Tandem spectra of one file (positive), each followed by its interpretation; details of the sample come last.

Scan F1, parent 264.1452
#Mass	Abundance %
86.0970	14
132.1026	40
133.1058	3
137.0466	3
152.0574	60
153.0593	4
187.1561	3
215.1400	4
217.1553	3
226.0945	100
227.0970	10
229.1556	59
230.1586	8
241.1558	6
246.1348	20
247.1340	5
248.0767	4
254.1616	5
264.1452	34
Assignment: Ion formula probably C11H22NO6+. A better scan would help confirm this. Much of the strong signal is not assigned to this ion. Retention 0.4 min.

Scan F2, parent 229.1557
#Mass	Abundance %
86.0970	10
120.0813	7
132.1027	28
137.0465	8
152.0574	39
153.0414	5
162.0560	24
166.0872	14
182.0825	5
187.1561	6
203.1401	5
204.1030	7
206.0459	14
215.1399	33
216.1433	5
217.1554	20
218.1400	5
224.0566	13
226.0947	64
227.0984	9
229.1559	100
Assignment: Composition C11H21N2O3+; not identified further. A better scan would help confirm this. Retention 0.4 min.

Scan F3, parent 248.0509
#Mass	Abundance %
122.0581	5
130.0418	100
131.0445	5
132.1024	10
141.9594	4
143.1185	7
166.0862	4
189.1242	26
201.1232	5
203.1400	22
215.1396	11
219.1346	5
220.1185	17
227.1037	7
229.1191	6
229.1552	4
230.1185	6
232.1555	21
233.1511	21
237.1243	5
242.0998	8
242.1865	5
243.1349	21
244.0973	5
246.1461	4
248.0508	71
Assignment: [M+H]+ of C8H10FN3O3S; best candidate, uncertain: Emtricitabine, Nc1nc(=O)n(C2CSC(CO)O2)cc1F. Retention 0.6 min.

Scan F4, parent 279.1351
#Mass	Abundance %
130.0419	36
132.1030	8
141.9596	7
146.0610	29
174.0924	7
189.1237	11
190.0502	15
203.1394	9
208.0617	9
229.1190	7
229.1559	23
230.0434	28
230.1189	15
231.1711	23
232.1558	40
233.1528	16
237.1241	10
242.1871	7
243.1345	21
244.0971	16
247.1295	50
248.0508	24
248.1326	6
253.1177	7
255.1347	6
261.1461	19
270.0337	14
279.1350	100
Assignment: Ion formula probably C14H19N2O4+. A better scan would help confirm this. Retention 0.7 min.

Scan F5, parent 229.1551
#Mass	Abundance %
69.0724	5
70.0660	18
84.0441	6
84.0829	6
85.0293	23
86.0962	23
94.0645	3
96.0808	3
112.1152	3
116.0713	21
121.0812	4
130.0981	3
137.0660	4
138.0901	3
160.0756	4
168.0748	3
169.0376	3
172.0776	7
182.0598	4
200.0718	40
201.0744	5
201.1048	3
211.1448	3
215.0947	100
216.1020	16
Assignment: Composition C11H21N2O3+; not identified further. A better scan would help confirm this. Much of the strong signal is not assigned to this ion. Retention 0.7 min.

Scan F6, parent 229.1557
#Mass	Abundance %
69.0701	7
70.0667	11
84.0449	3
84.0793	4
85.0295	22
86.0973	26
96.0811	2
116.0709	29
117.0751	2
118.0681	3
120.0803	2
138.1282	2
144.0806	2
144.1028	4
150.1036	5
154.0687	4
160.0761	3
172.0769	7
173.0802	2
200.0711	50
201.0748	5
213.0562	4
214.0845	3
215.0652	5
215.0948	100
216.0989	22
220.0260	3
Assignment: Composition C11H21N2O3+; not identified further. A better scan would help confirm this. Much of the strong signal is not assigned to this ion. Retention 0.7 min.

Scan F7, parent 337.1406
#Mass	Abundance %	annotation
144.0813	2
146.0607	4	C9H8NO+ (C7H13NO5 lost)
159.0924	3
188.0715	100	C11H10NO2+ (C5H11NO4 lost)
189.0749	13
205.0981	63	C11H13N2O2+ (C5H8O4 lost)
206.1011	8
229.1556	11
231.1709	6
Assignment: Likely formula C16H20N2O6 ([M+H]+, ion C16H21N2O6+). A better scan would help confirm this. Confidence 0.92. Retention 0.8 min.
Possible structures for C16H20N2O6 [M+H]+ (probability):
NC(Cc1cn(C2OCC(O)C(O)C2O)c2ccccc12)C(=O)O: 0.10
NC(Cc1cn(C2OC(CO)C(O)C2O)c2ccccc12)C(=O)O (in silico): 0.08
O=C(O)C1Cc2c([nH]c3ccccc23)C(C(O)C(O)C(O)CO)N1: 0.08
NC(Cc1c(C2OCC(O)C(O)C2O)[nH]c2ccccc12)C(=O)O: 0.06
none of these: 0.68

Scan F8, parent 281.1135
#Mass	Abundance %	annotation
84.0799	11	C5H10N+ (C8H7NO5 lost)
86.0961	9	C5H12N+ (C8H5NO5 lost)
91.0504	6	C2H7N2O2+ (C11H10O3 lost)
103.0539	11	C8H7+ (C5H10N2O5 lost)
110.0718	12
118.0644	8	C8H8N+ (C5H9NO5 lost)
120.0819	100	C8H10N+ (C5H7NO5 lost)
121.0814	7
123.0472	6
130.0652	10	C9H8N+ (C4H9NO5 lost)
131.0492	7	C9H7O+ (C4H10N2O4 lost)
136.0613	23	C4H10NO4+ (C9H7NO lost)
149.0220	8
151.1252	8	C9H15N2+ (C4H2O5 lost)
160.0740	7
162.0427	16
166.0866	15	C9H12NO2+ (C4H5NO3 lost)
172.0760	10	C11H10NO+ (C2H7NO4 lost)
173.1093	8	C11H13N2+ (C2H4O5 lost)
174.0929	6	C11H12NO+ (C2H5NO4 lost)
175.0856	14	C10H11N2O+ (C3H6O4 lost)
182.0648	7
190.0881	10	C11H12NO2+ (C2H5NO3 lost)
193.0989	6	C10H13N2O2+ (C3H4O3 lost)
200.0755	9
205.0736	10
205.1002	6	C11H13N2O2+ (C2H4O3 lost)
279.1370	7
Assignment: Likely Asp-Phe, NC(CC(=O)O)C(=O)NC(Cc1ccccc1)C(=O)O or a close isomer (C13H16N2O5, [M+H]+). Class: Carboxylic acids and derivatives. A better scan would help confirm this. Confidence 0.80. Retention 0.9 min.
Possible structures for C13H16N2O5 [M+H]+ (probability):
Asp-Phe, NC(CC(=O)O)C(=O)NC(Cc1ccccc1)C(=O)O: 0.80
none of these: 0.20

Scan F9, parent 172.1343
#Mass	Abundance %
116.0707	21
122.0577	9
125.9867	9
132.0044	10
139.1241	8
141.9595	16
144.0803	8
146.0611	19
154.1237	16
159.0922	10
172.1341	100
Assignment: Likely formula C9H17NO2 ([M+H]+, ion C9H18NO2+). Retention 1.0 min.

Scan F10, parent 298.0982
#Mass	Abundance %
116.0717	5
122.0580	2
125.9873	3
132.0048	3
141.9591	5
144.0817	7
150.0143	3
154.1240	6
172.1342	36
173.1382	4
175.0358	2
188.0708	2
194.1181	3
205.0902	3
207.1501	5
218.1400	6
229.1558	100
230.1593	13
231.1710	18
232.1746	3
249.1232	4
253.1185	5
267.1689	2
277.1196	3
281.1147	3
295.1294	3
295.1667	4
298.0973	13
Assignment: Ion formula probably C11H16N5O3S+. A better scan would help confirm this. Much of the strong signal is not assigned to this ion. Retention 1.0 min.

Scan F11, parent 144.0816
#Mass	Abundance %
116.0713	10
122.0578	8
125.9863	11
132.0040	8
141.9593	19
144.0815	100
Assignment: Ion formula probably C10H10N+. A better scan would help confirm this. Retention 1.1 min.

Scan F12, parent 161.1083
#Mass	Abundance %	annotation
91.0543	10	C7H7+ (C3H6N2 lost)
103.0547	12	C8H7+ (C2H6N2 lost)
115.0548	18	C9H7+ (CH6N2 lost)
116.0603	5
117.0698	29	C9H9+ (CH4N2 lost)
118.0708	5
127.0561	6
128.0513	5
142.0672	5
143.0737	39
144.0816	100	C10H10N+ (NH3 lost)
145.0828	8
155.0606	10
Assignment: [M+H]+ of C10H12N2, probably Tryptamine, NCCc1c[nH]c2ccccc12. Class: Indoles and derivatives. Confidence 0.83. Retention 1.1 min.
Possible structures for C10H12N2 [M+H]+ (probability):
Tryptamine, NCCc1c[nH]c2ccccc12: 0.83
none of these: 0.17

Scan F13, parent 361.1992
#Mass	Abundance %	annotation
125.9869	6
132.0045	6
141.9591	11
144.0813	100	C10H10N+
145.0848	11
154.1234	5	C9H16NO+
161.1085	20	C10H13N2+
175.0349	4
194.1183	4
211.1091	18	C10H15N2O3+ (C6H14O4 lost)
218.1394	4	C10H20NO4+ (C6H9NO3 lost)
225.1237	7	C11H17N2O3+ (C5H12O4 lost)
229.1195	8	C10H17N2O4+ (C6H12O3 lost)
229.1555	53	C11H21N2O3+ (C5H8O4 lost)
230.1576	7
231.1698	10	C11H23N2O3+ (C5H6O4 lost)
253.1192	9
263.1430	6
267.1343	4
277.1257	4
295.1639	5
298.1144	9
299.1113	4
337.1412	7
338.1386	4
346.1586	4
348.1775	9
361.1981	8	precursor
Assignment: Ion formula probably C16H29N2O7+. A better scan would help confirm this. Confidence 0.90. Retention 1.1 min.

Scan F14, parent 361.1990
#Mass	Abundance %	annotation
122.0590	13	C7H8NO+
125.9862	25
132.0043	23
141.9594	29
144.0816	100	C10H10N+
145.0855	14
154.1234	13	C9H16NO+
159.9705	13
161.1080	22	C10H13N2+
194.1192	12	C11H16NO2+ (C5H13NO5 lost)
197.1298	16	C10H17N2O2+ (C6H12O5 lost)
211.1092	78	C10H15N2O3+ (C6H14O4 lost)
224.0797	13	C7H14NO7+ (C9H15N lost)
229.1205	18	C10H17N2O4+ (C6H12O3 lost)
229.1560	56	C11H21N2O3+ (C5H8O4 lost)
251.1017	11
253.1198	28
263.1421	17	C14H19N2O3+ (C2H10O4 lost)
267.1348	25	C13H19N2O4+ (C3H10O3 lost)
295.1658	27	C15H23N2O4+ (CH6O3 lost)
298.1157	46
299.1138	15
304.2002	14
306.1446	16
319.1415	11
338.1347	19
348.1729	24
361.1990	41	precursor
Assignment: Ion formula probably C16H29N2O7+. A better scan would help confirm this. Confidence 0.89. Retention 1.2 min.

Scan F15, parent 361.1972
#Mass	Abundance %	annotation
86.0977	10	C5H12N+
98.0963	10	C6H12N+
107.0502	29	C7H7O+
116.0723	6	C5H10NO2+
123.0456	8	C7H7O2+
144.0672	9	C6H10NO3+
158.1145	5
164.1091	15	C10H14NO+ (C6H15NO6 lost)
169.0997	7	C8H13N2O2+ (C8H16O5 lost)
170.0775	7
171.0787	5	C7H11N2O3+ (C9H18O4 lost)
181.0692	7
182.1201	14	C10H16NO2+ (C6H13NO5 lost)
191.0010	8
200.1284	100	C10H18NO3+ (C6H11NO4 lost)
201.1350	7
209.9844	5
212.0937	8	C10H14NO4+ (C6H15NO3 lost)
217.1384	5
218.1411	24	C10H20NO4+ (C6H9NO3 lost)
222.0897	5
227.0258	6
245.0388	6
307.1657	20	C16H23N2O4+ (3 H2O lost)
308.1705	5
313.0195	5
325.1785	7	C16H25N2O5+ (2 H2O lost)
343.1877	6	C16H27N2O6+ (H2O lost)
Assignment: Ion formula probably C16H29N2O7+. A better scan would help confirm this. Confidence 0.86. Retention 1.3 min.

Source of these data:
Organism: Homo sapiens
MS platform: maXis
Study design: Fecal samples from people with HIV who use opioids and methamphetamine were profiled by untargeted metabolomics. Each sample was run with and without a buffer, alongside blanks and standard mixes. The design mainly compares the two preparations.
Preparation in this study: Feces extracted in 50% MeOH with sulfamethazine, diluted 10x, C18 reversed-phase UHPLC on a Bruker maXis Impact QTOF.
Sample metadata: clinical group: HIV infection with opioid and methamphetamine addiction; material: feces; method: C18 RP-UHPLC, Bruker maXis Impact; extract: 50% methanol; treatment: no buffer
Dataset: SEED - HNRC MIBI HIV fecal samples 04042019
Tags: CMI, SEED, HIV, fecal, Human
Repository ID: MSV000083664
